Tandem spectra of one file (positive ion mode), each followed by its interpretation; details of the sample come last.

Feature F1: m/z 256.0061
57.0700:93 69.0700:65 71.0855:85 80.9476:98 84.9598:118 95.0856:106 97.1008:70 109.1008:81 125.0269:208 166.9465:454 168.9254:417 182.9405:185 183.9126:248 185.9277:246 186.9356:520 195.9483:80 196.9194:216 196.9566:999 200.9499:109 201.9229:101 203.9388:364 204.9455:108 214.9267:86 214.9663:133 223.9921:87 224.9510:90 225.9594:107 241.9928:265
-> Likely inorganic or metal-containing ion. Confidence 0.80. Eluted at 14.9 min. CE 32.

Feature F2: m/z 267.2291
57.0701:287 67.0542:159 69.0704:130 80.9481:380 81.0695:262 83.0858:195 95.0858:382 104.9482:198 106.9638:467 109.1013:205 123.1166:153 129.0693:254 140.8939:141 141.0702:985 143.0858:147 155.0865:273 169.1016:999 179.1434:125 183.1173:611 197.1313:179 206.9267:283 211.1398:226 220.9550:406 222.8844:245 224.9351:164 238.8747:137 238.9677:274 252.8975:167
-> Low-mass fragments fit 67.0542 C5H7+, 57.0701 C4H9+. The spectrum may be mixed. Eluted at 14.9 min. CE 32.

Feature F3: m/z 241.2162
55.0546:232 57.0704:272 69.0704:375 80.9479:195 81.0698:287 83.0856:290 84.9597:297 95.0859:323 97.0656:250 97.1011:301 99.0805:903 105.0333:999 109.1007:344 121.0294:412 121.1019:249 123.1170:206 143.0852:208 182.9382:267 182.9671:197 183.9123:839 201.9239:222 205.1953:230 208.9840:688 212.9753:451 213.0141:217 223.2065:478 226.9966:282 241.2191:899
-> Neutral losses: H2O to 223.2065. Low-mass fragments fit 123.1170 C9H15+, 109.1007 C8H13+, 99.0805 C6H11O+, 97.1011 C7H13+, 95.0859 C7H11+, 83.0856 C6H11+, 81.0698 C6H9+, 69.0704 C5H9+, 57.0704 C4H9+, 55.0546 C4H7+. The spectrum may be mixed. Eluted at 14.9 min. CE 32.

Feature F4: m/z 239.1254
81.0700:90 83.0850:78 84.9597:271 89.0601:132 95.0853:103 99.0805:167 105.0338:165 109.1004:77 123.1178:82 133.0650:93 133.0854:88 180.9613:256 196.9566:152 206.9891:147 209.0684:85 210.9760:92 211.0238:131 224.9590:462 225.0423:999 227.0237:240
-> Likely metal adduct ion. Confidence 0.93. The spectrum may be mixed. Eluted at 14.9 min. CE 32.

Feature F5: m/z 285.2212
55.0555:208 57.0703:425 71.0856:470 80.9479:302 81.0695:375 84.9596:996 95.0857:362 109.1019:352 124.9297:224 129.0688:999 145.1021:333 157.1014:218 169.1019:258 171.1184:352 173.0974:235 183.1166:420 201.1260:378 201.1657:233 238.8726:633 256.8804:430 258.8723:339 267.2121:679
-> Low-mass fragments fit 169.1019 C13H13+, 157.1014 C12H13+, 95.0857 C7H11+, 81.0695 C6H9+, 71.0856 C5H11+, 57.0703 C4H9+. Eluted at 14.9 min. CE 32.

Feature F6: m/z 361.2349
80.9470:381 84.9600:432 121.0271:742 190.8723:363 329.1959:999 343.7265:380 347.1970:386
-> Ion formula C20H34NaO4+; adduct and structure open. This ion alone may not settle the call. The spectrum may be mixed. Eluted at 14.9 min. CE 32.

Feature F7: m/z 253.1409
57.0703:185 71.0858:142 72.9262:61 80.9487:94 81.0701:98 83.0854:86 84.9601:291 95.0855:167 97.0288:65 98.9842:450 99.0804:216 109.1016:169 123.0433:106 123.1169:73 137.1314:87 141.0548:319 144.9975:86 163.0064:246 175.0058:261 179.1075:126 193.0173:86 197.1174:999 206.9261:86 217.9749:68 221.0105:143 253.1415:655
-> Tentative composition C12H22NaO4+. The call may need more than this one scan. Confidence 0.70. The spectrum may be mixed. Eluted at 14.9 min. CE 32.
Peak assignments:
m/z 253.1415 C12H22NaO4+ precursor
m/z 197.1174 C11H17O3+ (CH5NaO lost)
m/z 179.1075 C11H15O2+ (CH7NaO2 lost)
m/z 141.0548 C7H9O3+ (C5H13NaO lost)
m/z 123.1169 C9H15+ (C3H7NaO4 lost)
m/z 123.0433 C7H7O2+ (C5H15NaO2 lost)
m/z 109.1016 C8H13+ (C4H9NaO4 lost)
m/z 99.0804 C6H11O+ (C6H11NaO3 lost)
m/z 97.0288 C5H5O2+ (C7H17NaO2 lost)
m/z 95.0855 C7H11+ (C5H11NaO4 lost)
m/z 83.0854 C6H11+ (C6H11NaO4 lost)
m/z 81.0701 C6H9+ (C6H13NaO4 lost)
m/z 71.0858 C5H11+ (C7H11NaO4 lost)
m/z 57.0703 C4H9+ (C8H13NaO4 lost)

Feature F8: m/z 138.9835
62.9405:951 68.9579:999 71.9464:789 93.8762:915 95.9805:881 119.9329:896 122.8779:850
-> Likely inorganic or metal-containing ion. Confidence 0.65. The spectrum may be mixed. Eluted at 14.9 min. CE 32.

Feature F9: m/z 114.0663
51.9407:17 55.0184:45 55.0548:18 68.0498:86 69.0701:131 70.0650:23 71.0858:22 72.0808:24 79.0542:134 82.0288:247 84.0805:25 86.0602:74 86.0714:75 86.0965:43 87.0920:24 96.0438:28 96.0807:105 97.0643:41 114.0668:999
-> Ion formula C4H8N3O+; adduct and structure open. The spectrum may be mixed. Eluted at 14.9 min. CE 32.

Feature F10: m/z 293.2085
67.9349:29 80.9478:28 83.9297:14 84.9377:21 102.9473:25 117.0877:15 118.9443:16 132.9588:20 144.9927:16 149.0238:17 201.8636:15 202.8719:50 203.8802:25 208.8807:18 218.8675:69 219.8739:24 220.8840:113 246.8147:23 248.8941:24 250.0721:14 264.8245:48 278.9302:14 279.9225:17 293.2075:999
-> Likely inorganic or metal-containing ion. Confidence 0.80. Eluted at 15.0 min. CE 32.

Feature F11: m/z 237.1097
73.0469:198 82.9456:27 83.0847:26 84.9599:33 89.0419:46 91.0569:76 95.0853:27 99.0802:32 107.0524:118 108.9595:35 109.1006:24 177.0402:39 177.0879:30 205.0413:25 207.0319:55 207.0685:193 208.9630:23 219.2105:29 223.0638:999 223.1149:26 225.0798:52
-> Likely siloxane background ion. Confidence 0.95. The spectrum may be mixed. Eluted at 15.0 min. CE 32.

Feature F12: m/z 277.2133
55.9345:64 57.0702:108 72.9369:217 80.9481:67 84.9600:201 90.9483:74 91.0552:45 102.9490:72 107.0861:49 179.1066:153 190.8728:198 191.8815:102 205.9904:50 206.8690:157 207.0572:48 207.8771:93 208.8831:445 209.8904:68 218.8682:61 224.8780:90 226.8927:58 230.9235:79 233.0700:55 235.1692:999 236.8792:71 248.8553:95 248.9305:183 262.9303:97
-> Tentative composition C18H29O2+. The spectrum may be mixed. Eluted at 15.0 min. CE 32.

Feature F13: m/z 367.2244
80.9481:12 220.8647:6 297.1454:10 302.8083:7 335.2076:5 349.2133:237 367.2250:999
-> Tentative composition C22H32NaO3+. Confidence 0.65. Eluted at 15.0 min. CE 32.
Possible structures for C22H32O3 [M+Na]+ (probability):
anacardic acid diene, CCCC=CCC=CCCCCCCCc1cccc(O)c1C(=O)O 0.18
C=C(C)C1CCC(C)=CC1c1c(O)cc(CCCCC)c(CO)c1O 0.03
something else 0.79
Peak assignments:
m/z 367.2250 C22H32NaO3+ precursor
m/z 349.2133 C22H30NaO2+ (H2O lost)
m/z 297.1454 C17H22NaO3+ (C5H10 lost)

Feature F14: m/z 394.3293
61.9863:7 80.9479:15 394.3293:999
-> Ion formula C22H45NNaO3+; adduct and structure open. This ion alone may not settle the call. Eluted at 15.0 min. CE 32.

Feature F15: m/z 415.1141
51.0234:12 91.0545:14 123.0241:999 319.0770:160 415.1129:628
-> Ion C26H17F2O3+, likely [M+H]+ of C26H16F2O3; structure open. Class: Benzene and substituted derivatives. Confidence 0.84. Eluted at 15.0 min. CE 32.
Possible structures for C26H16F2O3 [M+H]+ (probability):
O=C(c1ccc(F)cc1)c1ccc(Oc2ccc(C(=O)c3ccc(F)cc3)cc2)cc1 0.46
O=C(c1ccc(Oc2ccc(C(=O)c3ccccc3F)cc2)cc1)c1ccccc1F 0.07
O=C(c1ccc(Oc2ccc(C(=O)c3cccc(F)c3)cc2)cc1)c1cccc(F)c1 0.06
something else 0.41
Peak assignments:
m/z 415.1129 C26H17F2O3+ precursor
m/z 319.0770 C20H12FO3+ (C6H5F lost)
m/z 123.0241 C7H4FO+

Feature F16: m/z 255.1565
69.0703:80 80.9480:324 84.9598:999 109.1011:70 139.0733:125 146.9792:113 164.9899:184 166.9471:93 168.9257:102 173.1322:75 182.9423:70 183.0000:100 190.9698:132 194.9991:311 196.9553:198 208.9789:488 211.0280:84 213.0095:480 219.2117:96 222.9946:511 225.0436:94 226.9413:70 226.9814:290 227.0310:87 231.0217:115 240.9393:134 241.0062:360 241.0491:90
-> Low-mass fragments fit 69.0703 C5H9+. The spectrum may be mixed. Eluted at 15.0 min. CE 32.

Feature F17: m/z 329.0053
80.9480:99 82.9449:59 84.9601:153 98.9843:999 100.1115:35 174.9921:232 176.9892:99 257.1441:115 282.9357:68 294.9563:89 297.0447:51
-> Likely inorganic or metal-containing ion. This scan alone may not settle the call. Confidence 0.78. The spectrum may be mixed. Eluted at 15.0 min. CE 32.

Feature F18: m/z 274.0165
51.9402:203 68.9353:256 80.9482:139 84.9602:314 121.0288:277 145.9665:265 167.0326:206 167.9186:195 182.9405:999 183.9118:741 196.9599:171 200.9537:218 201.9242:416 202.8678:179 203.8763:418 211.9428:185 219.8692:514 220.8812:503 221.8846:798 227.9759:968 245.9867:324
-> Likely inorganic or metal-containing ion. Confidence 0.80. Eluted at 15.0 min. CE 32.

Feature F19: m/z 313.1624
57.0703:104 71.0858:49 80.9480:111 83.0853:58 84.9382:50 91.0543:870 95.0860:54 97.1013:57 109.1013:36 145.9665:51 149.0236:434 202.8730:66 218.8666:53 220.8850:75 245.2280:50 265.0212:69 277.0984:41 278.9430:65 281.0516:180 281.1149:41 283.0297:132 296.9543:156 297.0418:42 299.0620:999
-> Low-mass fragments fit 97.1013 C7H13+, 95.0860 C7H11+, 91.0543 C7H7+, 83.0853 C6H11+, 57.0703 C4H9+. The spectrum may be mixed. Eluted at 15.0 min. CE 32.

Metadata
Sample origin: Homo sapiens
MS platform: Thermo Q Exactive HF-X Orbitrap
Birth outcome: Live birth
Clinical group: normal semen quality
Material: seminal plasma
This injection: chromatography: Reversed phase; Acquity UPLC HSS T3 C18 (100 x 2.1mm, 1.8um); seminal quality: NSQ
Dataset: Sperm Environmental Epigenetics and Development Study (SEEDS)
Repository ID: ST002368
